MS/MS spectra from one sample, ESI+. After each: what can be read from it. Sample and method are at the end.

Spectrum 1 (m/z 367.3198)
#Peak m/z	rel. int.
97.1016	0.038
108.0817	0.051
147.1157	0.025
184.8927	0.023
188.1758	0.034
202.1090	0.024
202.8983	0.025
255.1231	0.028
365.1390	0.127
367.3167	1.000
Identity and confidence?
Tentative composition C21H44NaO3+. This scan alone may not settle the call. RT 482 s.

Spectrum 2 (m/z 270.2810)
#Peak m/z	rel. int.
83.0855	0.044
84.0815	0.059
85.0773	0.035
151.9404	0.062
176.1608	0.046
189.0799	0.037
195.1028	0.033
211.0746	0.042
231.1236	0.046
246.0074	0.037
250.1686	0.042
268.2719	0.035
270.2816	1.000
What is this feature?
Tentative composition C17H36NO+. This scan alone may not settle the call. RT 484 s.

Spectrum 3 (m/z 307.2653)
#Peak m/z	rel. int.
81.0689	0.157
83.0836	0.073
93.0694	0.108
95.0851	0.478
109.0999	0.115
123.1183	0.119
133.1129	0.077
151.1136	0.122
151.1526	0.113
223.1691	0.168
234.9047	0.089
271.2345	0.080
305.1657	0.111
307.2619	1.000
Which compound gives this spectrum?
Tentative composition C20H35O2+. RT 440 s.

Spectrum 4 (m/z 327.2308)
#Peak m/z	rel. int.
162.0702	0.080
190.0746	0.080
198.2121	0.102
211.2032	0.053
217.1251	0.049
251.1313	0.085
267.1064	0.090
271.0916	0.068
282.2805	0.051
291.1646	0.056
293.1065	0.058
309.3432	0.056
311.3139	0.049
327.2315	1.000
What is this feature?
Tentative composition C22H31O2+. This scan alone may not settle the call. RT 426 s.

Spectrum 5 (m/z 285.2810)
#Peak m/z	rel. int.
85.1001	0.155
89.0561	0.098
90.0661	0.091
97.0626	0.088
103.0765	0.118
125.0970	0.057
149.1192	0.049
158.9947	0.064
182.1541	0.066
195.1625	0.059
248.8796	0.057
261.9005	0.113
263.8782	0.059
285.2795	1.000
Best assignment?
The ion is C18H37O2+. This scan alone may not settle the call. RT 482 s.

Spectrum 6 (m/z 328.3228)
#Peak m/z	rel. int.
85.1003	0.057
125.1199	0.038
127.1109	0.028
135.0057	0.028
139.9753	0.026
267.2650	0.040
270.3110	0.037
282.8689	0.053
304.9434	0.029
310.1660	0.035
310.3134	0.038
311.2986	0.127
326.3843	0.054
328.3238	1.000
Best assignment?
Likely formula C20H41NO2 ([M+H]+, ion C20H42NO2+). RT 438 s.

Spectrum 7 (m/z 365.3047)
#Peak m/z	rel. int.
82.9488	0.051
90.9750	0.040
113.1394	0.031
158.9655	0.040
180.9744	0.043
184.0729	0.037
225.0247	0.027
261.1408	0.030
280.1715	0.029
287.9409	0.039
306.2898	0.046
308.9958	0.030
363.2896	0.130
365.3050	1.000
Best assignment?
Tentative composition C23H41O3+. This scan alone may not settle the call. RT 452 s.

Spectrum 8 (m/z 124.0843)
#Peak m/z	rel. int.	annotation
83.0606	0.020	C4H7N2+ loss of C2H3N
107.0597	0.023	C6H7N2+ loss of NH3
115.9602	0.021
124.0877	1.000	C6H10N3+ (precursor)
Which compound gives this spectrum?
Tentative composition C6H10N3+. Estimated probability 0.81. RT 481 s.

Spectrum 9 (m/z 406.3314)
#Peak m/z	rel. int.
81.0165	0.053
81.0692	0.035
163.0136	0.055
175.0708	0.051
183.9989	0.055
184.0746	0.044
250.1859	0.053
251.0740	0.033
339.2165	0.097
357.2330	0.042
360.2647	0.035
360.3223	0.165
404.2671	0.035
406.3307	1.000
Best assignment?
The ion is C25H44NO3+. This scan alone may not settle the call. RT 455 s.

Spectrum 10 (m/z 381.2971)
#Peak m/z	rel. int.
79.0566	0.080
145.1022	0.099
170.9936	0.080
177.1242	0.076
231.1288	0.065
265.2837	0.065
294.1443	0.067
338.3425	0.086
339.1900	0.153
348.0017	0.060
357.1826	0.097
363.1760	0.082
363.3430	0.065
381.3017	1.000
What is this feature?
Tentative composition C23H41O4+. This scan alone may not settle the call. RT 459 s.

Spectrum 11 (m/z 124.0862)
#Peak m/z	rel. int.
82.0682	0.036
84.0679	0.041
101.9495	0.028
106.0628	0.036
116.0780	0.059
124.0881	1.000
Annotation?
Tentative composition C6H10N3+. This scan alone may not settle the call. RT 473 s.

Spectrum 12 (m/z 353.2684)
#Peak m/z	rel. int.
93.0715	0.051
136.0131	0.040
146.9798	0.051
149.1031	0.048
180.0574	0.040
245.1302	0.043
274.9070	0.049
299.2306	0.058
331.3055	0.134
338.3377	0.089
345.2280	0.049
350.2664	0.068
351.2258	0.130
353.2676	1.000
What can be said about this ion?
Tentative composition C21H37O4+. This scan alone may not settle the call. RT 422 s.

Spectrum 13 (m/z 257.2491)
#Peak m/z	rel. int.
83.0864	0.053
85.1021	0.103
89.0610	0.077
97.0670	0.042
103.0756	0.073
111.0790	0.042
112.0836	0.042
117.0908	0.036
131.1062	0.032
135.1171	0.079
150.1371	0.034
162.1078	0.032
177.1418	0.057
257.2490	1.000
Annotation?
Tentative composition C16H33O2+. RT 447 s.

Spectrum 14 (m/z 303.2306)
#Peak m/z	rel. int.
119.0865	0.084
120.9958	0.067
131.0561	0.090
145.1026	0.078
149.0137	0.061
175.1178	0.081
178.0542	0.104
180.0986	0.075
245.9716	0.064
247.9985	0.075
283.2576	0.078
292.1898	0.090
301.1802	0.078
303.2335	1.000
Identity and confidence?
Tentative composition C20H31O2+. This scan alone may not settle the call. RT 429 s.

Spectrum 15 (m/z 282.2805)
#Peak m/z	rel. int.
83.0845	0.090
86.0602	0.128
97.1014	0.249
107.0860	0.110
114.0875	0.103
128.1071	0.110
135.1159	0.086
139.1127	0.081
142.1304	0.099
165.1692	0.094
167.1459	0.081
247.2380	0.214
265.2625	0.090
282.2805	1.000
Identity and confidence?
Likely formula C18H35NO ([M+H]+, ion C18H36NO+). RT 426 s.

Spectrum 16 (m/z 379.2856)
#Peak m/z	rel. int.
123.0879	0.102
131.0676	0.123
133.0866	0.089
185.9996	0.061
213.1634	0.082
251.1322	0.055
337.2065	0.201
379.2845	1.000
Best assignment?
The ion is C21H40NaO4+. This ion alone may not settle the call. RT 431 s.

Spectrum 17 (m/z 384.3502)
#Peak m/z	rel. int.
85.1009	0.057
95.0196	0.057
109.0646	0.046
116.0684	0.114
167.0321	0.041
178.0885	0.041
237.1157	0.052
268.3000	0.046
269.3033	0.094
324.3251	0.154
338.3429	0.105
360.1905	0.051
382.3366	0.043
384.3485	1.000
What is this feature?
The ion is C23H46NO3+. This scan alone may not settle the call. RT 453 s.

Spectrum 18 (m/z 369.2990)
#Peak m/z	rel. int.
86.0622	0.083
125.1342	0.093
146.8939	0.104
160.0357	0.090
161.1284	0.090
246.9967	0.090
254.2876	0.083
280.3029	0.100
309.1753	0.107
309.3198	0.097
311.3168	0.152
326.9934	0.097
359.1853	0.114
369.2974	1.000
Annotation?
Tentative composition C22H41O4+. This scan alone may not settle the call. RT 433 s.

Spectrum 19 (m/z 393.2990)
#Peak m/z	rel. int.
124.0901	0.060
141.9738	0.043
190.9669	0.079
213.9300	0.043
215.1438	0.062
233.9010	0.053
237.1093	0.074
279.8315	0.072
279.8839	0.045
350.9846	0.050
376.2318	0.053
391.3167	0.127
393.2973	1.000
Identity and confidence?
Tentative composition C24H41O4+. This scan alone may not settle the call. RT 460 s.

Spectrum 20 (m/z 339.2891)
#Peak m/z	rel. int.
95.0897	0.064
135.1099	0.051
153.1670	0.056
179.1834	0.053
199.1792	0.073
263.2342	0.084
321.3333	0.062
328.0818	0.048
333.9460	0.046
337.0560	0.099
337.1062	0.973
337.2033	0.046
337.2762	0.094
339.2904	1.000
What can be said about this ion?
Tentative composition C21H39O3+. This scan alone may not settle the call. RT 445 s.

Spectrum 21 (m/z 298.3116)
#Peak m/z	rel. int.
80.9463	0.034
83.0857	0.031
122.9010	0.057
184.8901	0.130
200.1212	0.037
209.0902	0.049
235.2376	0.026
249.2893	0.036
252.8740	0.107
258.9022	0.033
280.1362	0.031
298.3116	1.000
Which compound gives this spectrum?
Tentative composition C19H40NO+. RT 486 s.

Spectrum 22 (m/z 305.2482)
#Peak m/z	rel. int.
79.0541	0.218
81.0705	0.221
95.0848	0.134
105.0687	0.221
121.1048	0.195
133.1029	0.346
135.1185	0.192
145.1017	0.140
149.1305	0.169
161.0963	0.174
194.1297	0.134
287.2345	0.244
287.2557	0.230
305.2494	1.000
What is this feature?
The ion is C20H33O2+. This scan alone may not settle the call. RT 425 s.

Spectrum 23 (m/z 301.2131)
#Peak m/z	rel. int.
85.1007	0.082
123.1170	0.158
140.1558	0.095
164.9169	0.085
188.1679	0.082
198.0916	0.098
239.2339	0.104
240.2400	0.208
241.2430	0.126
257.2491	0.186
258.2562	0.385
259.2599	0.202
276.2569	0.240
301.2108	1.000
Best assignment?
By mass alone: 123.1170 C9H15+, 85.1007 C6H13+. No formula scored well. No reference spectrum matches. RT 448 s.

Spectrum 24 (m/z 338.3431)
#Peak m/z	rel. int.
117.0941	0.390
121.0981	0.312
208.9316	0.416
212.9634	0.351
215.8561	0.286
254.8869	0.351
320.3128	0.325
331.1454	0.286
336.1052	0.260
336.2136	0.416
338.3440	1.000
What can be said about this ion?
Tentative composition C22H44NO+. This scan alone may not settle the call. RT 457 s.

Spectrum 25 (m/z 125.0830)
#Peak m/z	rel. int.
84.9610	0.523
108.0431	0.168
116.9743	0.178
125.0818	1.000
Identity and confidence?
Tentative composition C5H9N4+. This scan alone may not settle the call. RT 444 s.

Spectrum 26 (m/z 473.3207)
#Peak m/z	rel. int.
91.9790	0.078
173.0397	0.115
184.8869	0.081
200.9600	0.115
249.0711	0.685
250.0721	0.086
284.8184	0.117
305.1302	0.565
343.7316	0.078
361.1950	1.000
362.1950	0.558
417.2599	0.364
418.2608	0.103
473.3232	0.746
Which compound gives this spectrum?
Neutral losses: C4H8 to 417.2599. Candidate ion formulas, none certain: C28H45N2O2S+ (56% of fragment height). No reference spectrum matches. RT 494 s.

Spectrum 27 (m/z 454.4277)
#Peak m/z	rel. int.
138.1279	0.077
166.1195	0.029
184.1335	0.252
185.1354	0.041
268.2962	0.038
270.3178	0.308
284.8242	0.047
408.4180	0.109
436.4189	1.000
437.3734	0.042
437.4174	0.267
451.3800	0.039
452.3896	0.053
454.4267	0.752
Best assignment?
The ion is C28H56NO3+. This scan alone may not settle the call. RT 494 s.

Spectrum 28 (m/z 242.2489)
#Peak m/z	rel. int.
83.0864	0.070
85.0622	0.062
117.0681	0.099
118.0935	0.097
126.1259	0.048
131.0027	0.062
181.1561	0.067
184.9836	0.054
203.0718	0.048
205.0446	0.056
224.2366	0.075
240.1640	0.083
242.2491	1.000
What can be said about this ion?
Tentative composition C15H32NO+. This scan alone may not settle the call. RT 443 s.

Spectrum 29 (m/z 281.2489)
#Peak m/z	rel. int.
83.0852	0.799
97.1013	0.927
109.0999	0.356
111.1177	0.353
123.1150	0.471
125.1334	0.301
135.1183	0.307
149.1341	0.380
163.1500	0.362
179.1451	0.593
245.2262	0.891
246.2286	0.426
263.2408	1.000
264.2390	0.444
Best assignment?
The ion is C18H33O2+. This scan alone may not settle the call. RT 430 s.

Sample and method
Species: Homo sapiens
Mass spectrometer: impact
Study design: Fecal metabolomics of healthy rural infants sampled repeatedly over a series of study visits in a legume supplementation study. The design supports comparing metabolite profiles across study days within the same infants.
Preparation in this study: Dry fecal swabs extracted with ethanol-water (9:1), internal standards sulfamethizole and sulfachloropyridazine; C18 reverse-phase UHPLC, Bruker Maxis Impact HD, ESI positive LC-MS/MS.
Clinical group: healthy
Material: feces
Extract: ethanol-water (9:1)
Method: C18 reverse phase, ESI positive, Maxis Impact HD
Time: day 2
Study: Malawi Legume Study
Accession: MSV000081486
